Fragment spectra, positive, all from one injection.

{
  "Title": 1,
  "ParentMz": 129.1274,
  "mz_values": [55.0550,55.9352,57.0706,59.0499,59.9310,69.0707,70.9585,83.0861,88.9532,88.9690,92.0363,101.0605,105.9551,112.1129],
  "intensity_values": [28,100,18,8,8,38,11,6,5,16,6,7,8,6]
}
Ion C8H17O+, likely [M+H]+ of C8H16O; structure open. Retention 688 s.

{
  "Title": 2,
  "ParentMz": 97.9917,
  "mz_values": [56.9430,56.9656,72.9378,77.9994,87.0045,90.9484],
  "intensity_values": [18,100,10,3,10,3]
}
Reads as inorganic or metal-containing ion. (p = 0.80). Retention 688 s.

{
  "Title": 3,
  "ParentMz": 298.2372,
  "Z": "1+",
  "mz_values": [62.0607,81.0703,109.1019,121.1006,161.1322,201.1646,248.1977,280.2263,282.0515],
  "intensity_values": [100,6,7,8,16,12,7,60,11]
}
A weak lead: NAE 15:2;O, C17H31NO3, [M+H]+. (p = 0.69). Retention 699 s.
Peak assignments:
201.1646 = C15H21+ loss of C2H11NO3
161.1322 = C12H17+
109.1019 = C8H13+
81.0703 = C6H9+
62.0607 = C2H8NO+

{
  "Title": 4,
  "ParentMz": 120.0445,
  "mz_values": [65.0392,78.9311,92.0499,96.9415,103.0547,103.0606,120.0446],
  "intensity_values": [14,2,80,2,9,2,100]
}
[M+H-H2O]+ of C7H7NO2; probably 2-Aminobenzoic acid, Nc1ccccc1C(=O)O or a near isomer. (p = 0.73). Retention 697 s.
Peak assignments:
120.0446 = C7H6NO+ (precursor)
92.0499 = C6H6N+ loss of CO
65.0392 = C5H5+ loss of C2HNO
Candidates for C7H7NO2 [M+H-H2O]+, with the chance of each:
2-Aminobenzoic acid, Nc1ccccc1C(=O)O, p=0.46
none of these, p=0.54

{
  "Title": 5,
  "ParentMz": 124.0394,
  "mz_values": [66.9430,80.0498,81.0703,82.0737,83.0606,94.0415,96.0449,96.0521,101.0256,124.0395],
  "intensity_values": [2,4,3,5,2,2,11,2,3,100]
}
Tentatively nicotinic acid, O=C(O)c1cccnc1 (C6H5NO2, [M+H]+). Retention 704 s.

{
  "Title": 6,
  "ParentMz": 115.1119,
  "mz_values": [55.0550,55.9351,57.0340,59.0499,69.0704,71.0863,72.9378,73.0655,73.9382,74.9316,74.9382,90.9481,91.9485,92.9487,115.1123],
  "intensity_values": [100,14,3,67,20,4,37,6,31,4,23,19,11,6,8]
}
Ion C7H15O+, likely [M+H]+ of C7H14O; structure open. (p = 0.85). Retention 684 s.
Peak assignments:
115.1123 = C7H15O+ (precursor)
73.0655 = C4H9O+ loss of C3H6
69.0704 = C5H9+ loss of C2H6O
59.0499 = C3H7O+ loss of C4H8
55.0550 = C4H7+ loss of C3H8O
Candidates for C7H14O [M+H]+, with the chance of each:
5-Methyl-2-hexanone, CC(=O)CCC(C)C, p=0.20
Heptanal, CCCCCCC=O, p=0.09
4-methyl-2-hexanone, CCC(C)CC(C)=O, p=0.06
3-Heptanone, CCCCC(=O)CC, p=0.05
5-Methylhexan-3-one, CCC(=O)CC(C)C, p=0.03
none of these, p=0.57

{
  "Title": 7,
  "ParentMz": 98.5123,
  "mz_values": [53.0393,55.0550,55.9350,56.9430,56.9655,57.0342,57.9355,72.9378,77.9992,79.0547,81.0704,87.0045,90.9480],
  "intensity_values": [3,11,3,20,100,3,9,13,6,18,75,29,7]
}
Unassigned. Retention 700 s.

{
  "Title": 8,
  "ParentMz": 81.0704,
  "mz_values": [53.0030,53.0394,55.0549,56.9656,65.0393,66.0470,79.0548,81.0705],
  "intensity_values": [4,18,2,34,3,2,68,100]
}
Losses from the precursor: C2H4 to 53.0394. By mass alone: 79.0548 C6H7+. Retention 692 s.

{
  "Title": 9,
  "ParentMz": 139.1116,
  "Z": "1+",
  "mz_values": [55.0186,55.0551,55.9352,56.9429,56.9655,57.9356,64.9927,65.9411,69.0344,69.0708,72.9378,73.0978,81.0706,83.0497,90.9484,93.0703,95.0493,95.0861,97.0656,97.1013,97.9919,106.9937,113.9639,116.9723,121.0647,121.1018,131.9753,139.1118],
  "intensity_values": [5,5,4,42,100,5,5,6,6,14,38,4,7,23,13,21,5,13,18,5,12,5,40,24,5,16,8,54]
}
Composition C9H15O+; not identified further. Some main peaks are unassigned, so the spectrum may be mixed. Retention 698 s.

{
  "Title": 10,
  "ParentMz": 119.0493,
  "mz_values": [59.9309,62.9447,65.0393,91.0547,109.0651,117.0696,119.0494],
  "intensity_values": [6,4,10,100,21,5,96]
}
Ion C8H7O+, likely [M+H]+ of C8H6O; structure open. (p = 0.87). Retention 703 s.
Peak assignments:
119.0494 = C8H7O+ (precursor)
91.0547 = C7H7+ loss of CO
65.0393 = C5H5+ loss of C3H2O
Candidates, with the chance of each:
Benzofuran, c1ccc2occc2c1 as [M+H]+, p=0.18
Phenylacetic acid, O=C(O)Cc1ccccc1 as [M+H-H2O]+, p=0.07
none of these, p=0.75

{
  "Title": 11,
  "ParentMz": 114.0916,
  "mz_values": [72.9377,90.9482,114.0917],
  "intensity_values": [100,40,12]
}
Tentative composition C6H12NO+. Some main peaks are unassigned, so the spectrum may be mixed. Retention 685 s.

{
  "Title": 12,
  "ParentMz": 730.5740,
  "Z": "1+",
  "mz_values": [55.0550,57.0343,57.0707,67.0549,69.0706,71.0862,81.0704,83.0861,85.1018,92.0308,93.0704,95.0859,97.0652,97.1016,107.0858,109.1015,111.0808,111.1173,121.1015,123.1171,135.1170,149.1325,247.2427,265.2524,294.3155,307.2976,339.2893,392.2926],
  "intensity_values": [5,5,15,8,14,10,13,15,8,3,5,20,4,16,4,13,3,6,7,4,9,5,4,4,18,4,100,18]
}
Composition C41H81NO7P+; not identified further. Likely class: Glycerophospholipids. (p = 1.00). Retention 687 s.
Peak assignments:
392.2926 = C20H43NO4P+
149.1325 = C11H17+
135.1170 = C10H15+
123.1171 = C9H15+
121.1015 = C9H13+
111.1173 = C8H15+
109.1015 = C8H13+
107.0858 = C8H11+
97.1016 = C7H13+
97.0652 = C6H9O+
95.0859 = C7H11+
93.0704 = C7H9+
85.1018 = C6H13+
83.0861 = C6H11+
81.0704 = C6H9+
71.0862 = C5H11+
69.0706 = C5H9+
67.0549 = C5H7+
57.0707 = C4H9+
57.0343 = C3H5O+
55.0550 = C4H7+

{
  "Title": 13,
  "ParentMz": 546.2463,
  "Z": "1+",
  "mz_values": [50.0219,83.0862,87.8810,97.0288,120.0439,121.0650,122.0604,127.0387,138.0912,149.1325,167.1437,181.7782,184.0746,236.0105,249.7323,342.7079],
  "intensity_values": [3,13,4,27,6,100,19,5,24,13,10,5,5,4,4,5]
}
[M+H]+ of C25H40NO10P; a weak lead is CCCCCCCCC=CC(=O)OC1C(Oc2ccc(CCN)cc2)OC(CO)C(O)C1OP(=O)(O)O or something close to it. (p = 0.52). Retention 691 s.
Peak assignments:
184.0746 = C5H15NO4P+
167.1437 = C11H19O+
149.1325 = C11H17+
138.0912 = C8H12NO+
127.0387 = C6H7O3+
122.0604 = C7H8NO+
121.0650 = C8H9O+
120.0439 = C7H6NO+
97.0288 = C5H5O2+
83.0862 = C6H11+
Candidates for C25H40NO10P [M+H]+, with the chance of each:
CCCCCCCCC=CC(=O)OC1C(Oc2ccc(CCN)cc2)OC(CO)C(O)C1OP(=O)(O)O, p=0.36
none of these, p=0.64

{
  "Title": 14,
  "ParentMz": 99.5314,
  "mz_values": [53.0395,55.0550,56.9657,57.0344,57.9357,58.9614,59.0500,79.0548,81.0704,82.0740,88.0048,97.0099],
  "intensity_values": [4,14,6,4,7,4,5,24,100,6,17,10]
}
No confident match or formula. Retention 695 s.

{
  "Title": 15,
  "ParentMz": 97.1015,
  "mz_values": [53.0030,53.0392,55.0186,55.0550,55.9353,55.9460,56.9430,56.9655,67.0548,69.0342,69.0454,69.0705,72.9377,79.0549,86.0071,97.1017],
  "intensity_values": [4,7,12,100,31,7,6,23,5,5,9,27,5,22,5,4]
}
Losses from the precursor: C2H4 to 69.0705, C3H6 to 55.0550. By mass alone: 69.0705 C5H9+, 53.0392 C4H5+. Retention 685 s.

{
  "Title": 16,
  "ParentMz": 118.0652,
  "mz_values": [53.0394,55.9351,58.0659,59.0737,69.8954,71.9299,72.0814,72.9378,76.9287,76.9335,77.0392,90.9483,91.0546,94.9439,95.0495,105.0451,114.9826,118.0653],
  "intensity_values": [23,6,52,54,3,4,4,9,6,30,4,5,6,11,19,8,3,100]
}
Composition C8H8N+; not identified further. Retention 704 s.

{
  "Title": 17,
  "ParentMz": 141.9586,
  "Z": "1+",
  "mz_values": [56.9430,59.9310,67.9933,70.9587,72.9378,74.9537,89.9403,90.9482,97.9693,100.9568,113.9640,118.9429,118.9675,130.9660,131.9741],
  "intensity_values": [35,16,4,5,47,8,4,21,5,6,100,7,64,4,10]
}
Reads as inorganic or metal-containing ion. (p = 0.80). Retention 694 s.

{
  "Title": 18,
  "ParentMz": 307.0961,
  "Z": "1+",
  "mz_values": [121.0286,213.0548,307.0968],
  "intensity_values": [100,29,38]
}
Ion C19H15O4+, likely [M+H]+ of C19H14O4; structure open. (p = 0.75). Retention 695 s.
Peak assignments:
307.0968 = C19H15O4+ (precursor)
213.0548 = C13H9O3+ loss of C6H6O
121.0286 = C7H5O2+
Candidates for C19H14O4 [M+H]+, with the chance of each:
Cc1ccc2occ(C=CC(=O)c3ccccc3O)c(=O)c2c1, p=0.43
O=C(c1ccc(O)cc1)c1ccc(O)c(-c2ccc(O)cc2)c1, p=0.04
none of these, p=0.53

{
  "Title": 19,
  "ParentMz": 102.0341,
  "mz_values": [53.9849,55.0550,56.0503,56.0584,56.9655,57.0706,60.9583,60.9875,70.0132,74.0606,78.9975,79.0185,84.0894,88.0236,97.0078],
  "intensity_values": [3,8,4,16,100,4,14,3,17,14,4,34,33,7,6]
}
No annotation. Retention 704 s.

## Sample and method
Organism or sample type: Caenorhabditis elegans
MS platform: Q Exactive HF
Genotype: wild type (N2)
Material: worm body (endo-metabolome)
Method: MS2 acquisition: top5
Project: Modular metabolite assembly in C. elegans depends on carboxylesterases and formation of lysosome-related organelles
